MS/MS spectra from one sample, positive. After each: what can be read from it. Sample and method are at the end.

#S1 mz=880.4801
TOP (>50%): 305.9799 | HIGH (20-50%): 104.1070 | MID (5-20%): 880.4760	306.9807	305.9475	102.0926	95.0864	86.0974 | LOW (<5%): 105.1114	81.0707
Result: Fragments with one fitting formula: 104.1070 C5H14NO+, 95.0864 C7H11+, 86.0974 C5H12N+. Retention time: 6.2 min.

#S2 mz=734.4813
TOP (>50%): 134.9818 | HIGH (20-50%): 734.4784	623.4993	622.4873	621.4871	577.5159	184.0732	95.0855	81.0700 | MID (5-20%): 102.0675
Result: Fragments with one fitting formula: 95.0855 C7H11+, 81.0700 C6H9+. Retention time: 6.3 min.

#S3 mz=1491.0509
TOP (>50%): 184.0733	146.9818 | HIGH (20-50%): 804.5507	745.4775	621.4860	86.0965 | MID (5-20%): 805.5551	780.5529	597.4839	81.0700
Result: Fragments with one fitting formula: 86.0965 C5H12N+, 81.0700 C6H9+. Retention time: 5.6 min.

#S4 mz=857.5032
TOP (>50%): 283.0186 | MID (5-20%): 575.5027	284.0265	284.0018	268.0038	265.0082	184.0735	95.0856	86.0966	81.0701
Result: Fragments with one fitting formula: 95.0856 C7H11+, 86.0966 C5H12N+, 81.0701 C6H9+. Retention time: 5.6 min.

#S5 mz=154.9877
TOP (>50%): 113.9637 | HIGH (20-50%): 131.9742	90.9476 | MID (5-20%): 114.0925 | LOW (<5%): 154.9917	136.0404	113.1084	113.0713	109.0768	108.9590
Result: Reads as inorganic or metal-containing ion. Retention time: 5.6 min.

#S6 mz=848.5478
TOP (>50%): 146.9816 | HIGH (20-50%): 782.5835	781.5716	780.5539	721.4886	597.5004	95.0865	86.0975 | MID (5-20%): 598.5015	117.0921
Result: Fragments with one fitting formula: 117.0921 C6H13O2+, 95.0865 C7H11+, 86.0975 C5H12N+. Retention time: 6.5 min.

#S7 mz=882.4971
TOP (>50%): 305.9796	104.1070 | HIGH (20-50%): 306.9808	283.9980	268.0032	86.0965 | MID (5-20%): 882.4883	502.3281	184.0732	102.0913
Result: Fragments with one fitting formula: 104.1070 C5H14NO+, 86.0965 C5H12N+. Retention time: 5.6 min.

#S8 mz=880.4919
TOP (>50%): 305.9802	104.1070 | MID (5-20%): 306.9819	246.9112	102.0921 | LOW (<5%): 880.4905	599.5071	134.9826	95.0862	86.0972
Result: Fragments with one fitting formula: 104.1070 C5H14NO+, 102.0921 C5H12NO+. Retention time: 6.3 min.

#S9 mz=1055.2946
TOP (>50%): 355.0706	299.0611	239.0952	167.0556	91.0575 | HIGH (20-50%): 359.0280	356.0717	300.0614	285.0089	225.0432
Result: Reads as siloxane background ion. Retention time: 6.7 min.

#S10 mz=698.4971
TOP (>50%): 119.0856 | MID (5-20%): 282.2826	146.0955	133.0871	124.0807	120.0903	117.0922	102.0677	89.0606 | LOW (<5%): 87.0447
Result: Fragments with one fitting formula: 119.0856 C9H11+, 89.0606 C4H9O2+. Retention time: 6.3 min.

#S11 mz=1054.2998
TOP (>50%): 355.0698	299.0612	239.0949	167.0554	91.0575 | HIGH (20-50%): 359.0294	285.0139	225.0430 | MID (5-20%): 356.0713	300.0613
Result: Reads as siloxane background ion. Retention time: 6.5 min.

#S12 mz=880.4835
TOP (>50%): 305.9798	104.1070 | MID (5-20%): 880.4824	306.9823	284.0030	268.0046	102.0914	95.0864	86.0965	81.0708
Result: Fragments with one fitting formula: 104.1070 C5H14NO+, 95.0864 C7H11+, 86.0965 C5H12N+, 81.0708 C6H9+. Retention time: 5.7 min.

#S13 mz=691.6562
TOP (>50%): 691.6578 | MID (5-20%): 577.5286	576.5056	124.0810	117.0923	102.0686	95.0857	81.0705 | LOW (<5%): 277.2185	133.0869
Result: Fragments with one fitting formula: 133.0869 C6H13O3+, 95.0857 C7H11+, 81.0705 C6H9+. Retention time: 6.3 min.

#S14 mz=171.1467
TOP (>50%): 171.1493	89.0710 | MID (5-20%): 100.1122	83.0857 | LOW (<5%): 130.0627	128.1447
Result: C9H19N2O+; most likely C9H18N2O as [M+H]+. No structure assigned. Retention time: 5.7 min.
Assigned peaks: m/z 171.1493 C9H19N2O+ precursor; m/z 100.1122 C6H14N+; m/z 89.0710 C3H9N2O+; m/z 83.0857 C6H11+

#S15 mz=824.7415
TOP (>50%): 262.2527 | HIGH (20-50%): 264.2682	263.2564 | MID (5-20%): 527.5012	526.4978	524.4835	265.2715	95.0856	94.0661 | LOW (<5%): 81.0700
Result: Fragments with one fitting formula: 95.0856 C7H11+, 94.0661 C6H8N+. Retention time: 5.8 min.

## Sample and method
Sample origin: Zea mays with Bacillus subtilis
Acquired on: Q-Exactive
Preparation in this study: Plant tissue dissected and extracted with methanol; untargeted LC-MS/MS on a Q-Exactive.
Run details: treatment: Bacillus subtilis inoculation; extract: methanol; material: corn plant tissue
Data set: Corn-Bacillus Interaction V
Keywords: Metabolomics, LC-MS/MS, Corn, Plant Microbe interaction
